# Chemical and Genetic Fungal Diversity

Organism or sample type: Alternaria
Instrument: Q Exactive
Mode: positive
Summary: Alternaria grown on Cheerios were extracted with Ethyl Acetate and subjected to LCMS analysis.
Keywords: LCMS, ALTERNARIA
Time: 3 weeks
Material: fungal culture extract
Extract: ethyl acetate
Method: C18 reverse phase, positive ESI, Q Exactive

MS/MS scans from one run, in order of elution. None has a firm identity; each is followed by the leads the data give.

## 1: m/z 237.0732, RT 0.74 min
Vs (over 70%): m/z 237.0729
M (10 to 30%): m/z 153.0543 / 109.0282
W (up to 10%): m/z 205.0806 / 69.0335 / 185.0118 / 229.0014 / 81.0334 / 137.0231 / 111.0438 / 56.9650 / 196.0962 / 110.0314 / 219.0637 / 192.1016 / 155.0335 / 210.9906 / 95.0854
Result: Ion C10H14NaO5+, likely [M+Na]+ of C10H14O5; structure open. A better scan would help confirm this. (p = 0.72).
Peaks:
237.0729 C10H14NaO5+ precursor
155.0335 C7H7O4+
153.0543 C8H9O3+
137.0231 C7H5O3+
111.0438 C6H7O2+
109.0282 C6H5O2+
95.0854 C7H11+
81.0334 C5H5O+
69.0335 C4H5O+

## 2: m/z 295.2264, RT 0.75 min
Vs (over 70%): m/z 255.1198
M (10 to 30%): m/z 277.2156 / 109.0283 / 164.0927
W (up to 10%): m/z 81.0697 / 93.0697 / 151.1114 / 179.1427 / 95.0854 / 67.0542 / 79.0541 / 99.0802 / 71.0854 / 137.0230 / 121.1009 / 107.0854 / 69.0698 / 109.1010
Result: Ion C18H31O3+, likely [M+H]+ of C18H30O3; structure open. Much of the strong signal is not assigned to this ion.

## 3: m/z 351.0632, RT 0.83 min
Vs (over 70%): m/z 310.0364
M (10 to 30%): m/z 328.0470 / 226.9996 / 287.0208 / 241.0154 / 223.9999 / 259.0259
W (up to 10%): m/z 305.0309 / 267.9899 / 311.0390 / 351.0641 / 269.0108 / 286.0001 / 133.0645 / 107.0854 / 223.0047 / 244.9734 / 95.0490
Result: Probably not a sample metabolite as such: iron adduct ion, FeC14H19N2O5+. (p = 0.74)

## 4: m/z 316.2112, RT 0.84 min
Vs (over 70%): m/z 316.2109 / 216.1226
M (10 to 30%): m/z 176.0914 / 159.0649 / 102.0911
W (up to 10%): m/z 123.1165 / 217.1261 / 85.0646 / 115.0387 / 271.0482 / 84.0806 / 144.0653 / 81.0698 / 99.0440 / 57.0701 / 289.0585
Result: [M+H]+ of C16H29NO5; best candidate, uncertain: COC(=O)CCC(=O)OCCN1C(C)(C)CC(O)CC1(C)C. (p = 0.65).
Peaks:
316.2109 C16H30NO5+ precursor
216.1226 C10H18NO4+
176.0914 C7H14NO4+
159.0649 C7H11O4+
123.1165 C9H15+
115.0387 C5H7O3+
102.0911 C5H12NO+
85.0646 C5H9O+
84.0806 C5H10N+
Candidates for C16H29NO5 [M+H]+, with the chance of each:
0.65 COC(=O)CCC(=O)OCCN1C(C)(C)CC(O)CC1(C)C
0.06 C=C(CC(=O)OC)OOCCN1C(C)(C)CC(O)CC1(C)C
0.03 COC(=O)CCC(=O)OCCN1C(C)(C)CCC(O)C1(C)C
0.26 not listed

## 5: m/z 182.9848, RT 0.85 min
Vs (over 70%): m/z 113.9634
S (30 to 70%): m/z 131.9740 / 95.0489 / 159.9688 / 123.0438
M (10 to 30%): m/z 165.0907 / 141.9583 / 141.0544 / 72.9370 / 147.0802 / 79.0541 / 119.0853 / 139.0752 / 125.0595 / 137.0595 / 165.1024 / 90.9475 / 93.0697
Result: Probably not a sample metabolite as such: iron adduct ion, FeC5H7N2O2+. (p = 0.88)

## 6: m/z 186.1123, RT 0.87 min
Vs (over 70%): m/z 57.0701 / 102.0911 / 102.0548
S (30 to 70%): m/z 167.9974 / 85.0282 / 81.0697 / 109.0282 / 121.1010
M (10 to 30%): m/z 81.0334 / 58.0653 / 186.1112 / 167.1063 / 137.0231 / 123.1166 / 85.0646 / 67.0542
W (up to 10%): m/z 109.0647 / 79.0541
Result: Ion C9H16NO3+, likely [M+H]+ of C9H15NO3; structure open. (p = 0.78).
Peaks:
186.1112 C9H16NO3+ precursor
109.0647 C7H9O+
109.0282 C6H5O2+
102.0911 C5H12NO+
102.0548 C4H8NO2+
85.0646 C5H9O+
85.0282 C4H5O2+
81.0697 C6H9+
81.0334 C5H5O+
79.0541 C6H7+
67.0542 C5H7+
58.0653 C3H8N+
57.0701 C4H9+

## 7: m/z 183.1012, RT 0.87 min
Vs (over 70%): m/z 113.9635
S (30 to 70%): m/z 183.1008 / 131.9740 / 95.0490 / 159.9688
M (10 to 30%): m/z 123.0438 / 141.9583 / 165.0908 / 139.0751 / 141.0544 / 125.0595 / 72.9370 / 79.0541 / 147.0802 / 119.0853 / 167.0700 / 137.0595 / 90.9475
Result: Ion C10H15O3+, likely [M+H]+ of C10H14O3; structure open. (p = 0.78).
Peaks:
183.1008 C10H15O3+ precursor
167.0700 C9H11O3+
165.0908 C10H13O2+
147.0802 C10H11O+
141.0544 C7H9O3+
139.0751 C8H11O2+
137.0595 C8H9O2+
125.0595 C7H9O2+
123.0438 C7H7O2+
119.0853 C9H11+
95.0490 C6H7O+
79.0541 C6H7+

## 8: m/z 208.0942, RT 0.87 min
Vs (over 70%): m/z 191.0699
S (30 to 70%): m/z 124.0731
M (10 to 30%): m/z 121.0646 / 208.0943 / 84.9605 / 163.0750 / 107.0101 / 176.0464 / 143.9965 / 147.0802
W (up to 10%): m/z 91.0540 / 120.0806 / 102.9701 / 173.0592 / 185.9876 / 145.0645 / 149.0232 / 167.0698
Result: Composition C9H15NNaO3+; not identified further. This ion alone may not settle the call.

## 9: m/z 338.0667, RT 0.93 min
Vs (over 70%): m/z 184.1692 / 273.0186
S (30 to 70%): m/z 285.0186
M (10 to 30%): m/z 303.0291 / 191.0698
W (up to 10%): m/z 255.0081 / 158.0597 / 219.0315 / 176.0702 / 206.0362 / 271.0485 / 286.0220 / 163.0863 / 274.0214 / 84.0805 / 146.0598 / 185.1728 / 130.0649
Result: Ion C12H18Cl2N3O4+, likely [M+NH4]+ of C12H14Cl2N2O4; structure open. Likely class: Benzene and substituted derivatives. (p = 0.83).
Peaks:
303.0291 C12H13Cl2N2O3+
285.0186 C12H11Cl2N2O2+
273.0186 C11H11Cl2N2O2+
271.0485 C10H17Cl2O4+
255.0081 C11H9Cl2N2O+
219.0315 C11H8ClN2O+
206.0362 C11H9ClNO+
191.0698 C11H11O3+
176.0702 C10H10NO2+
163.0863 C9H11N2O+
158.0597 C10H8NO+
Candidates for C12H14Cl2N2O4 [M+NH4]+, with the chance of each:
0.18 NC(=O)c1ccc(C(O)C(CO)NC(=O)C(Cl)Cl)cc1
0.12 O=CNc1ccc(C(O)C(CO)NC(=O)C(Cl)Cl)cc1 (in silico)
0.70 not listed

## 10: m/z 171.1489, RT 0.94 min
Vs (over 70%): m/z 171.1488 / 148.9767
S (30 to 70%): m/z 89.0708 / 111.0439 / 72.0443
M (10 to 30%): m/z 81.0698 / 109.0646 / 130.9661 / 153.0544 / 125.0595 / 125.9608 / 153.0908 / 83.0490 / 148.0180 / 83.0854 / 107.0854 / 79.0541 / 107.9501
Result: Best ion formula, uncertain: C9H19N2O+. A better scan would help confirm this.

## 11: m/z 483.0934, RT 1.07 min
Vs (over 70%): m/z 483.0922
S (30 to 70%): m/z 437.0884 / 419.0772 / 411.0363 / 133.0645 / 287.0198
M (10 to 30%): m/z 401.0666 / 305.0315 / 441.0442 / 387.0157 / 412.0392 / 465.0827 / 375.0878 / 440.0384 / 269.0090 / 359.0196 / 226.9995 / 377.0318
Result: Candidate ion formulas, none certain: C20H20N4NaO7S+ (91% of fragment height). Mass differences fit H2O to 465.0827, CH2O2 to 437.0884, CH2O2 + H2O to 419.0772.

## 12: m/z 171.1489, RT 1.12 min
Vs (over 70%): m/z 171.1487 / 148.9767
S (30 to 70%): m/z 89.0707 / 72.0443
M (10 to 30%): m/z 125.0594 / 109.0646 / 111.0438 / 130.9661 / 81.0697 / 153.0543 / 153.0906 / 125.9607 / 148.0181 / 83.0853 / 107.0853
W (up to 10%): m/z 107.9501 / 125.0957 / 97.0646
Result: Best ion formula, uncertain: C9H19N2O+.

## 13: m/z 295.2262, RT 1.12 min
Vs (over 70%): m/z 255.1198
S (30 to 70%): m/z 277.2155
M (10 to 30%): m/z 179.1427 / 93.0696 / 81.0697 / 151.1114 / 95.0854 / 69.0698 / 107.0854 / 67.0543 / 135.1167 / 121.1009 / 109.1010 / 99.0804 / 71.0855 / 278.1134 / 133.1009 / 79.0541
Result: Ion C18H31O3+, likely [M+H]+ of C18H30O3; structure open. (p = 0.84).
Peaks:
277.2155 C18H29O2+
179.1427 C12H19O+
151.1114 C10H15O+
135.1167 C10H15+
133.1009 C10H13+
121.1009 C9H13+
109.1010 C8H13+
107.0854 C8H11+
99.0804 C6H11O+
95.0854 C7H11+
93.0696 C7H9+
81.0697 C6H9+
79.0541 C6H7+
71.0855 C5H11+
69.0698 C5H9+
67.0543 C5H7+

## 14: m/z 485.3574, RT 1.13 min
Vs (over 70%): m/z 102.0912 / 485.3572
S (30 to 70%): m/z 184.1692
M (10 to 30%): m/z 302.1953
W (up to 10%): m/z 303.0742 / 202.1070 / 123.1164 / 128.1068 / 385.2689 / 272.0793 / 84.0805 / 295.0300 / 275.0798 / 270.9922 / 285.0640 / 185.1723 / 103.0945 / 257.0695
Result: [M+H]+ of C26H48N2O6; a weak lead is CC1(C)CC(OC(=O)CCC(=O)OC2CC(C)(C)N(CCO)C(C)(C)C2)CC(C)(C)N1CCO or something close to it. Likely class: Piperidines. (p = 0.52).
Peaks:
485.3572 C26H49N2O6+ precursor
385.2689 C20H37N2O5+
302.1953 C15H28NO5+
202.1070 C9H16NO4+
184.1692 C11H22NO+
128.1068 C7H14NO+
123.1164 C9H15+
102.0912 C5H12NO+
84.0805 C5H10N+
Candidates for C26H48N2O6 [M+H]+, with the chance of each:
0.40 CC1(C)CC(OC(=O)CCC(=O)OC2CC(C)(C)N(CCO)C(C)(C)C2)CC(C)(C)N1CCO
0.03 CCON1C(C)(C)CC(OC(=O)CCC(=O)OC2CC(C)(C)N(OCC)C(C)(C)C2)CC1(C)C
0.03 CC1(C)CC(O)CC(C)(C)N1CCOC(=O)CCC(=O)OC1CC(C)(C)N(CCO)C(C)(C)C1 (in silico)
0.03 CC(O)N1C(C)(C)CC(OC(=O)CCC(=O)OC2CC(C)(C)N(C(C)O)C(C)(C)C2)CC1(C)C
0.51 not listed

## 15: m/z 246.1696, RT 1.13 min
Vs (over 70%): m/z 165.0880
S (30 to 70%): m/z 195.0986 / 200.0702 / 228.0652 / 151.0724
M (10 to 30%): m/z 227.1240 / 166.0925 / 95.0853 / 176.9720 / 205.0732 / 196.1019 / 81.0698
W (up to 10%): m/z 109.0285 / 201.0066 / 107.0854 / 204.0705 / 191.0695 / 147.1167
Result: Composition C12H24NO4+; not identified further. A better scan would help confirm this. Much of the strong signal is not assigned to this ion.
